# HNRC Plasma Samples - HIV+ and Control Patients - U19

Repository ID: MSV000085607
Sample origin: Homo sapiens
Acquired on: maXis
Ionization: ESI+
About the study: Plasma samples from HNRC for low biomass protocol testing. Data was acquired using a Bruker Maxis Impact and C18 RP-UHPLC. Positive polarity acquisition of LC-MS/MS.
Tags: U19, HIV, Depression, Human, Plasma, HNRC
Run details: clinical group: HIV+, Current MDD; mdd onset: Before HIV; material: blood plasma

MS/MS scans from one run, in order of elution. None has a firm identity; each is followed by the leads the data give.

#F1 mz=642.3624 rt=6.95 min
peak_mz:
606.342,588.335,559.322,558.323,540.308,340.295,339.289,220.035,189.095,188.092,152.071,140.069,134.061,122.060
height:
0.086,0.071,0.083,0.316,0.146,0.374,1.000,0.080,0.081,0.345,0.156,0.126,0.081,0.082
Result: Fragments with one fitting formula: 152.071 C8H10NO2+, 122.060 C7H8NO+. No formula scored well. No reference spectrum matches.

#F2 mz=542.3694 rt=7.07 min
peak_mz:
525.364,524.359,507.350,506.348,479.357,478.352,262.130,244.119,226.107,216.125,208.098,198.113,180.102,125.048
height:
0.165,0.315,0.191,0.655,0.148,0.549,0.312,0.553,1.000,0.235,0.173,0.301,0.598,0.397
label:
C29H51NO7+•,C29H50NO7+ (loss of H2O),-,C29H48NO6+ (loss of 2 H2O),-,C28H48NO5+ (loss of CH2O2 + H2O),-,C11H18NO5+,C11H16NO4+,-,-,C10H16NO3+,C10H14NO2+,C6H7NO2+•
Result: C29H52NO8+; most likely C29H51NO8 as [M+H]+. No structure assigned.

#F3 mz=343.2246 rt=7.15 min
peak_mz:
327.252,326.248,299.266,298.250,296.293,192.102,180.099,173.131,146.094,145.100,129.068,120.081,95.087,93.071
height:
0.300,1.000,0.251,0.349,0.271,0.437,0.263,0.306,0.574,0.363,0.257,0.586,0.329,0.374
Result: Fragments with one fitting formula: 120.081 C8H10N+. No formula scored well. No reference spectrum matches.

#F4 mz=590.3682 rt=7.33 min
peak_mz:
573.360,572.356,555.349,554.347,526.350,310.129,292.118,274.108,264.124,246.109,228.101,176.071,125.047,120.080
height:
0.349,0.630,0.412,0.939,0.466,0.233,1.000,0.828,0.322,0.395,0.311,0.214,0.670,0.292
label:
-,C33H50NO7+ (loss of H2O),-,C33H48NO6+ (loss of 2 H2O),C29H50O8+•,C15H20NO6+,C15H18NO5+,C15H16NO4+,C14H18NO4+,-,C14H14NO2+,C10H10NO2+,C6H7NO2+•,C8H10N+
Result: Ion formula probably C33H52NO8+.

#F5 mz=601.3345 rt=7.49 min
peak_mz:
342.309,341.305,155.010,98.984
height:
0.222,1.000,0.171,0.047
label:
-,C21H41O3+,C3H8O5P+,H4O4P+
Result: Probably LPI 18:0, C27H53O12P, as [M+H]+.

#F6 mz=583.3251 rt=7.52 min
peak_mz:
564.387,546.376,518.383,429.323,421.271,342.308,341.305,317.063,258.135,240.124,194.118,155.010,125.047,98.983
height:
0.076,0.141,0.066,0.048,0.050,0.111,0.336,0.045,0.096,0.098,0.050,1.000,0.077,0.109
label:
-,-,-,-,C21H42O6P+ (loss of C6H10O5),-,C21H41O3+,C9H18O10P+,-,-,-,C3H8O5P+,-,H4O4P+
Result: A weak lead: LPI 18:0, C27H53O12P, [M+H-H2O]+.

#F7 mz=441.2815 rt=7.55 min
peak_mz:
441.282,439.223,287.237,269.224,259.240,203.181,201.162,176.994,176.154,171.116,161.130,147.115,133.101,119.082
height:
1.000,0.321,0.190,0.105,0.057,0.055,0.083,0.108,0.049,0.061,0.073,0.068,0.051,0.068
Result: Fragments with one fitting formula: 171.116 C13H15+, 133.101 C10H13+, 119.082 C4H11N2O2+. No formula scored well. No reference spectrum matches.

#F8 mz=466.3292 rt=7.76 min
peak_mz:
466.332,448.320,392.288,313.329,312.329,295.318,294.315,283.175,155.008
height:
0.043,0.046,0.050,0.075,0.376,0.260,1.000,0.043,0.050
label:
C23H49NO6P+ precursor,C23H47NO5P+ (loss of H2O),-,-,-,-,C20H40N+ (loss of C3H9O6P),-,-
Result: C23H49NO6P+; most likely C23H48NO6P as [M+H]+. No structure assigned. Likely class: Glycerophospholipids. This scan alone may not settle the call.
